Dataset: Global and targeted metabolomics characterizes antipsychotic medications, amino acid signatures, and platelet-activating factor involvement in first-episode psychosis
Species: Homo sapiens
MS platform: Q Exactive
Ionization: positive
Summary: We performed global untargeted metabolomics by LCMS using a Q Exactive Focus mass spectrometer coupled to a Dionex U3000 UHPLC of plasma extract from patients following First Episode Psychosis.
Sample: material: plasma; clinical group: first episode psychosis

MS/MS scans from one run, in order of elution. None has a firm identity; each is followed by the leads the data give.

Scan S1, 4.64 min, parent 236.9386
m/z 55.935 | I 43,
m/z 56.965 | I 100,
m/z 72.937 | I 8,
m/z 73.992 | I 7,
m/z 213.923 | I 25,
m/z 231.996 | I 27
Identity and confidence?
Reads as inorganic or metal-containing ion. Confidence 0.80.

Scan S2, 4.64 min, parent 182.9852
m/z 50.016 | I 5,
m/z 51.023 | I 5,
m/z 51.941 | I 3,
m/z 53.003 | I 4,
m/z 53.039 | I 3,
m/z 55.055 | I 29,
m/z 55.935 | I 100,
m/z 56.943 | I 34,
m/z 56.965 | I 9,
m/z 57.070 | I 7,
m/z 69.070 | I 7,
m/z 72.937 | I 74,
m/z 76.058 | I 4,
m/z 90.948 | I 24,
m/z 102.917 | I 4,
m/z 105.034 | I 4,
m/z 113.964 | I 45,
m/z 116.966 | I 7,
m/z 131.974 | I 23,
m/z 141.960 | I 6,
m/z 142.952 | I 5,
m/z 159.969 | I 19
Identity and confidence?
Reads as inorganic or metal-containing ion. Confidence 0.80.

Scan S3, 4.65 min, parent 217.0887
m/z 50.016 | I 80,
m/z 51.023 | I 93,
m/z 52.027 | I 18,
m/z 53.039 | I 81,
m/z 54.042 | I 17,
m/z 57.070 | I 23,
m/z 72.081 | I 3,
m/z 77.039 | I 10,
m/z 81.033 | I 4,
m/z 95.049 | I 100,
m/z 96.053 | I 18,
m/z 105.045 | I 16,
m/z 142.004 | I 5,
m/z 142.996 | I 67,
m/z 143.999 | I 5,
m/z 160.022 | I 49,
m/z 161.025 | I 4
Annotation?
Low-mass fragments fit 95.049 C6H7O+, 57.070 C4H9+, 53.039 C4H5+, 51.023 C4H3+. Formula candidates: C10H17O3S+ (53% of fragment height).

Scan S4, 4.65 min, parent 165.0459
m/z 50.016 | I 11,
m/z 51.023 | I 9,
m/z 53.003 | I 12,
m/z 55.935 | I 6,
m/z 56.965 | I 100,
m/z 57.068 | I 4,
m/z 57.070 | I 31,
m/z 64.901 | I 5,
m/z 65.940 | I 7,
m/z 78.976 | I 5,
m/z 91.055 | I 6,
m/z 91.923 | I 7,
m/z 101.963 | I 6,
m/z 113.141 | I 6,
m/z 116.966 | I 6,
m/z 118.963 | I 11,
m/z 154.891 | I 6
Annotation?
Low-mass fragments fit 91.055 C7H7+, 51.023 C4H3+.

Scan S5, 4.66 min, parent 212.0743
m/z 50.016 | I 52 | annotation C4H2+•,
m/z 51.023 | I 84 | annotation C4H3+,
m/z 53.039 | I 55 | annotation C4H5+,
m/z 56.965 | I 23,
m/z 70.017 | I 5,
m/z 70.065 | I 38 | annotation C4H8N+,
m/z 81.875 | I 6,
m/z 85.071 | I 7,
m/z 95.049 | I 100 | annotation C6H7O+,
m/z 95.086 | I 7 | annotation C7H11+,
m/z 141.000 | I 78 | annotation C6H5O2S+,
m/z 170.027 | I 7 | annotation C7H8NO2S+,
m/z 202.019 | I 7,
m/z 212.075 | I 27 | annotation C10H14NO2S+ (precursor)
Identity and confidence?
Tentative composition C10H14NO2S+. Confidence 0.54.
Structure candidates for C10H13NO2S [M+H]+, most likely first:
- 1-(benzenesulfonyl)pyrrolidine, O=S(=O)(c1ccccc1)N1CCCC1 (44%)
- none of these (56%)

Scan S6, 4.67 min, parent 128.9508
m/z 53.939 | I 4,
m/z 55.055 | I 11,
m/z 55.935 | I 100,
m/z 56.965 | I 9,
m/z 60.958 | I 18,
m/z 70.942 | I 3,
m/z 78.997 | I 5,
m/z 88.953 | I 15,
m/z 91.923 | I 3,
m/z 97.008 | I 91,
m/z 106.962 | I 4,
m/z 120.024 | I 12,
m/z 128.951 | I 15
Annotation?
Reads as iron adduct ion (FeC2H3NO2+). Confidence 0.97.

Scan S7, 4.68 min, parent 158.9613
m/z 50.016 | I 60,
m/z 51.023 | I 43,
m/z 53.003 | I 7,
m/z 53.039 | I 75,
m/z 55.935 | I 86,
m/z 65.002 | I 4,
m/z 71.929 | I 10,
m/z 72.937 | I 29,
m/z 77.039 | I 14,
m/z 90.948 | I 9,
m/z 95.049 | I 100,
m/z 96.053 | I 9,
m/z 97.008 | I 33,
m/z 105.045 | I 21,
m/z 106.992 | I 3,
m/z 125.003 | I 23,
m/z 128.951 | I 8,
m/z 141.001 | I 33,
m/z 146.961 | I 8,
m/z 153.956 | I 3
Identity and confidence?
Reads as iron adduct ion (FeC3H5NO3+). Confidence 0.97.

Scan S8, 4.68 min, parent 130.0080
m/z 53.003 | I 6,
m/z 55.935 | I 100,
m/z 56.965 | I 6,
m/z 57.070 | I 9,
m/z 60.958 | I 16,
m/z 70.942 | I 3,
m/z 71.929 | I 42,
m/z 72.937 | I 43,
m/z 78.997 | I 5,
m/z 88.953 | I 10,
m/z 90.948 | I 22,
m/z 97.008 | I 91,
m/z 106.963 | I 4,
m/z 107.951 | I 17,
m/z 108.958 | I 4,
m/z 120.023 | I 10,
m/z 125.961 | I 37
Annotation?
Reads as inorganic or metal-containing ion. Confidence 0.80.

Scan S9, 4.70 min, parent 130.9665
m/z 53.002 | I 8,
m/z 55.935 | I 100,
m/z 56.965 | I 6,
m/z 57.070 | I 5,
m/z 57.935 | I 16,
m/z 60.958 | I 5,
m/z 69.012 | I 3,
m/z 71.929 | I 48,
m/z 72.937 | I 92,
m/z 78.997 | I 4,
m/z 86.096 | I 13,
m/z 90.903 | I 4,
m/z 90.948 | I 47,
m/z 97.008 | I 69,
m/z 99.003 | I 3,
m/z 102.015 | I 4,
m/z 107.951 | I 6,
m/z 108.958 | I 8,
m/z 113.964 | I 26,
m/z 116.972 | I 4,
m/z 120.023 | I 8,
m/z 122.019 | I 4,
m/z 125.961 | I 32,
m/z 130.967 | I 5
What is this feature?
Reads as inorganic or metal-containing ion. Confidence 0.80.

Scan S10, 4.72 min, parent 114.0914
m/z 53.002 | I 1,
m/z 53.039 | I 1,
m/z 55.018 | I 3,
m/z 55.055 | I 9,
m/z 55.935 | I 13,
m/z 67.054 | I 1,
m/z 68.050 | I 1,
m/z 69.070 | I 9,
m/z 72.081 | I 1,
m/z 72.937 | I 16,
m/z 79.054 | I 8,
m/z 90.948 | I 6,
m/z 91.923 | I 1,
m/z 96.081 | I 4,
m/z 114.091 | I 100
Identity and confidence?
Ion formula C6H12NO+; adduct and structure open.

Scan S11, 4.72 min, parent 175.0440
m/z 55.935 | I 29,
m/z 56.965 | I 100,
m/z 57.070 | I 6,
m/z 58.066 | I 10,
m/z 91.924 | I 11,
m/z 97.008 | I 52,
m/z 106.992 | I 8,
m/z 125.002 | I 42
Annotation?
Low-mass fragments fit 57.070 C4H9+.

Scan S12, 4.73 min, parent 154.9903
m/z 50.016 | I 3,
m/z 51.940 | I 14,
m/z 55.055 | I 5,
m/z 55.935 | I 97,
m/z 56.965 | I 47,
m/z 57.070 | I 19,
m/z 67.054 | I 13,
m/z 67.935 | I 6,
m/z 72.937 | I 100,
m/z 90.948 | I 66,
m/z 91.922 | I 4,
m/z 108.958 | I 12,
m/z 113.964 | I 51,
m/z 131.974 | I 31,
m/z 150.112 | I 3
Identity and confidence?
Reads as inorganic or metal-containing ion. Confidence 0.80.

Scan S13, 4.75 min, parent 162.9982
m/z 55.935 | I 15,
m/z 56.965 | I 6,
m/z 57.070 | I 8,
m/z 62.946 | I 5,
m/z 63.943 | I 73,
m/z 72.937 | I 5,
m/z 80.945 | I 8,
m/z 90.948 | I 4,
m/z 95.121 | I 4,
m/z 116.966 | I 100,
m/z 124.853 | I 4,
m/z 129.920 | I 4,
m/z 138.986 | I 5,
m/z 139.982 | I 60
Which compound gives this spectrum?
Reads as inorganic or metal-containing ion. Confidence 0.80.

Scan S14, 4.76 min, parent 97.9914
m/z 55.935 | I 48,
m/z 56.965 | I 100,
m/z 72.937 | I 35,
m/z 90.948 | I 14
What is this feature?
Reads as inorganic or metal-containing ion. Confidence 0.80.

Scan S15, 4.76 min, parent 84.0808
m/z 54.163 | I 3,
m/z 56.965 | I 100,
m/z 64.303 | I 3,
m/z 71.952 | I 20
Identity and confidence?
Ion formula C5H10N+; adduct and structure open. This scan alone may not settle the call. Much of the strong signal is not assigned to this ion.
